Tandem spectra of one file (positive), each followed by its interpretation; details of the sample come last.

{"title": "F1", "pepmass": 408.3093, "charge_state": "1+", "ions": [[81.0191, 9999, "CH5O4+"], [85.1018, 1578, "C6H13+"], [89.0602, 7748], [94.0268, 3674, "C3H5NNaO+"], [133.0859, 3181], [150.0889, 1683, "C7H13NNaO+"], [164.1068, 1656, "C10H14NO+"], [178.1205, 1561, "C9H17NNaO+"], [195.1227, 3217], [206.1516, 1294, "C11H21NNaO+"], [221.1747, 2571, "C11H25O4+"], [250.1775, 9418, "C13H25NNaO2+"], [266.1721, 2114, "C13H25NNaO3+"], [391.3422, 2031]]}
Annotation: Best ion formula, uncertain: C22H43NNaO4+. Estimated probability 0.67. Elutes at 5.8 min.

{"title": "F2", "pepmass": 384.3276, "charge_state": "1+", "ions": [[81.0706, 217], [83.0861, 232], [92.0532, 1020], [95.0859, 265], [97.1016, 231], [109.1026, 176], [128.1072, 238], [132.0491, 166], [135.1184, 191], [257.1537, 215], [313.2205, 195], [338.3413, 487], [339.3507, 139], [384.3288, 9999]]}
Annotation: By mass alone: 128.1072 C7H14NO+, 97.1016 C7H13+, 95.0859 C7H11+, 83.0861 C6H11+, 81.0706 C6H9+. Ranked ion formulas (unconfirmed): C23H46NOS+ (score 0.16, explains 52%). Elutes at 5.8 min.

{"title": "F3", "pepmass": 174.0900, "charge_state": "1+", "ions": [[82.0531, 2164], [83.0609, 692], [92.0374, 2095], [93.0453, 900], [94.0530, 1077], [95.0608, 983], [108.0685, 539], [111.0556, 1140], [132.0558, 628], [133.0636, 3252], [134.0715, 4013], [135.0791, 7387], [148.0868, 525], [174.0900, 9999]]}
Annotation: By mass alone: 134.0715 C7H8N3+, 132.0558 C7H6N3+, 95.0608 C5H7N2+. Elutes at 5.8 min.

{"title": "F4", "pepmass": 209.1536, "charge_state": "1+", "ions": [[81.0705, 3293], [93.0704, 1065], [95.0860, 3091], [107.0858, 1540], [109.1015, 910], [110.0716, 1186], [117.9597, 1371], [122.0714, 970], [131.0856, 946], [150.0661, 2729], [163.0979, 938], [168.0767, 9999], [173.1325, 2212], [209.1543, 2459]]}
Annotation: Ion formula C13H21O2+; adduct and structure open. Elutes at 5.8 min.

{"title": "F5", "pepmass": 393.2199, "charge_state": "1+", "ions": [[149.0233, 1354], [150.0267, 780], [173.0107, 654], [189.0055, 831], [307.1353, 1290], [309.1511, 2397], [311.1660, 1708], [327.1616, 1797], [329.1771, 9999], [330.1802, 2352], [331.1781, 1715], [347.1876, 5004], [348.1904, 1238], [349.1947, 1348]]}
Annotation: Likely calcium adduct ion: CaC15H37N4O3S+. Estimated probability 0.57. Elutes at 5.8 min.

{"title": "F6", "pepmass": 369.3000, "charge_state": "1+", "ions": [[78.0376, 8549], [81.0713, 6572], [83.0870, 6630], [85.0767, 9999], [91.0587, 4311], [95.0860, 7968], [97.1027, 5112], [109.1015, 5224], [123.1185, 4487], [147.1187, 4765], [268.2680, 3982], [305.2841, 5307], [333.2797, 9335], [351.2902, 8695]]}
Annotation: Neutral losses: H2O to 351.2902, 2 H2O to 333.2797, CH2O2 + H2O to 305.2841. By mass alone: 109.1015 C8H13+, 95.0860 C7H11+, 85.0767 C4H9N2+. Elutes at 5.9 min.

{"title": "F7", "pepmass": 325.3104, "charge_state": "1+", "ions": [[81.0705, 3010, "C6H9+"], [83.0869, 3217], [85.1025, 1186], [95.0859, 4919, "C7H11+"], [97.1016, 3620, "C7H13+"], [109.1014, 3703, "C8H13+"], [111.1184, 1402], [123.1172, 1725, "C9H15+"], [135.1185, 1185], [137.1343, 1210], [261.0418, 2419], [261.8952, 2453], [284.2996, 1345], [325.3099, 9999, "C21H41O2+ (precursor)"]]}
Annotation: Best ion formula, uncertain: C21H41O2+. Another ion of the same compound would help confirm this. Estimated probability 0.77. Elutes at 5.9 min.

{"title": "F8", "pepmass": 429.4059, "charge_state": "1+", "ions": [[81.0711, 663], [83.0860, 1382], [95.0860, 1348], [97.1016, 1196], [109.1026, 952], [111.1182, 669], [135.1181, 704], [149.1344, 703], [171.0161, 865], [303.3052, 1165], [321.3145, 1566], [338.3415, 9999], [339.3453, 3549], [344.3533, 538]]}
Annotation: By mass alone: 97.1016 C7H13+, 95.0860 C7H11+, 83.0860 C6H11+. Elutes at 5.9 min.

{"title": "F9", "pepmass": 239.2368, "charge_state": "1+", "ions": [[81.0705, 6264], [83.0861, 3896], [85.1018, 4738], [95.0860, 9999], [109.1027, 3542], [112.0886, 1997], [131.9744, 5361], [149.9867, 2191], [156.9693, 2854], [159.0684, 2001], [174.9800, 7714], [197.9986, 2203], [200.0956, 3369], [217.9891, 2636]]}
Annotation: Ion formula C16H31O+; adduct and structure open. Much of the strong signal is not assigned to this ion. Elutes at 5.9 min.

{"title": "F10", "pepmass": 480.3887, "charge_state": "1+", "ions": [[85.0774, 1494], [85.1017, 2356, "C6H13+"], [89.0602, 9999], [97.0772, 765], [97.1024, 629], [98.0726, 1332], [133.0859, 5995], [177.1139, 763], [225.0441, 602], [239.1488, 4099, "C10H23O6+"], [240.1550, 604], [299.0653, 646], [435.3673, 3073, "C24H51O6+ (CH3NO lost)"], [436.3751, 575]]}
Annotation: Best ion formula, uncertain: C25H54NO7+. Estimated probability 0.66. Elutes at 5.9 min.

{"title": "F11", "pepmass": 524.4159, "charge_state": "1+", "ions": [[83.0871, 583], [85.0772, 1799], [85.1026, 2624], [87.0928, 713], [89.0602, 9999], [97.1023, 845, "C7H13+"], [128.0832, 529], [133.0860, 4914], [177.1148, 2861], [283.1743, 3073, "C12H27O7+"], [288.9309, 494], [381.3363, 1848, "C24H45O3+"], [479.4017, 2029], [507.4238, 861]]}
Annotation: Best ion formula, uncertain: C27H58NO8+. Estimated probability 0.83. Elutes at 5.9 min.

{"title": "F12", "pepmass": 466.4131, "charge_state": "1+", "ions": [[85.0773, 894], [85.1018, 1780, "C6H13+"], [89.0602, 9999], [133.0860, 6352], [177.1143, 939], [195.1249, 521], [239.1487, 4980, "C10H23O6+"], [338.1901, 706], [339.1864, 555], [427.3248, 592], [449.3841, 1708, "C25H53O6+ (NH3 lost)"], [450.3954, 699]]}
Annotation: [M+NH4]+ of C25H52O6; a weak lead is CCCCCCCCCCCCCCCOCCOCCOCCOCCOCCO or something close to it. Class: Organooxygen compounds. Estimated probability 0.52. Elutes at 5.9 min.
Chance of each structure for C25H52O6 [M+NH4]+: CCCCCCCCCCCCCCCOCCOCCOCCOCCOCCO, p=0.52; not listed, p=0.48

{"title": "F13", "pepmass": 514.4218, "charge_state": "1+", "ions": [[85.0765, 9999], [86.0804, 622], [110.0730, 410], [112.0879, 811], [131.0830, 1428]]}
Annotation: Best ion formula, uncertain: C26H58NO8+. What was isolated is the M+2 isotope of that ion. Elutes at 5.9 min.

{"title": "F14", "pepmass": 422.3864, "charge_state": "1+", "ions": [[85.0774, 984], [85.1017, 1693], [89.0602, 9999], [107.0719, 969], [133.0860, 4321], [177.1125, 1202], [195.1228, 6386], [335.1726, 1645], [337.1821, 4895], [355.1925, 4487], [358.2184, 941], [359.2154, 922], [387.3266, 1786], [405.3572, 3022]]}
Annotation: By mass alone: 133.0860 C6H13O3+, 89.0602 C4H9O2+, 85.1017 C6H13+. Elutes at 5.9 min.

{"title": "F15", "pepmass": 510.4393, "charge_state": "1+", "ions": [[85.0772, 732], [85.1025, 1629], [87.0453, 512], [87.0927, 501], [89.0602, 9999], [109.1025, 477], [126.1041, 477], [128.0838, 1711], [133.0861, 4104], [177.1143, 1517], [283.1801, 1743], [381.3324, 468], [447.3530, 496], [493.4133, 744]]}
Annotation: By mass alone: 133.0861 C6H13O3+, 89.0602 C4H9O2+. Elutes at 5.9 min.

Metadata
Listed for the study as a whole: Homo sapiens, environmental samples
Mass spectrometer: Orbitrap (Q-Exactive)
Preparation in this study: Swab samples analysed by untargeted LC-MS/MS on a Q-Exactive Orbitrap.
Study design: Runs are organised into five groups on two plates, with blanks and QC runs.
Sample: material: swab
